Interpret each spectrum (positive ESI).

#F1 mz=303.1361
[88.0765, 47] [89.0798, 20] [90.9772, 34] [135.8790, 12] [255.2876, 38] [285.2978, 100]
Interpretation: Ion formula probably C16H24KO3+. Another ion of the same compound would help confirm this. Retention time: 272 s.

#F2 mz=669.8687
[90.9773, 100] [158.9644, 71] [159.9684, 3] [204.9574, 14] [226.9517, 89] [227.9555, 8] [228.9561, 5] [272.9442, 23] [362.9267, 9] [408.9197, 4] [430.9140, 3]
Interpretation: Reads as inorganic or metal-containing ion. Retention time: 34 s.

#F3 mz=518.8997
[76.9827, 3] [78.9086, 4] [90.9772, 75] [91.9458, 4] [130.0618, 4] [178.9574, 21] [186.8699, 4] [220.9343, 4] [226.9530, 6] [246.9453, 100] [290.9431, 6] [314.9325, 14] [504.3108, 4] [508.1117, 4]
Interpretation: Reads as inorganic or metal-containing ion. Retention time: 34 s.

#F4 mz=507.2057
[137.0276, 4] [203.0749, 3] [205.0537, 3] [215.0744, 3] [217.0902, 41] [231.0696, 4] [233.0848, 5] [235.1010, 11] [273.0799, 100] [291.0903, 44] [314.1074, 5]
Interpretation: Tentative formulas, best first: C26H35O8S+ (score 0.48, explains 83%). Retention time: 334 s.

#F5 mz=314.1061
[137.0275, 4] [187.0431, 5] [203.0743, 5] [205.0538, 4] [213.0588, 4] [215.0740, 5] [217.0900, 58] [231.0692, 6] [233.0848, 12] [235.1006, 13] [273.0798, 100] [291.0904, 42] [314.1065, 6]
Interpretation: Reads as metal adduct ion. Retention time: 333 s.

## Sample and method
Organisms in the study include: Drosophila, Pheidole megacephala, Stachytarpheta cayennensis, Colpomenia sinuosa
Instrument: Q Exactive
Method: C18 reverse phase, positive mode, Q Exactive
Extract: methanol-water (4:1)
Material: insect
Latitude and longitude as deposited: 21.64 N, 158.07 W
Dataset: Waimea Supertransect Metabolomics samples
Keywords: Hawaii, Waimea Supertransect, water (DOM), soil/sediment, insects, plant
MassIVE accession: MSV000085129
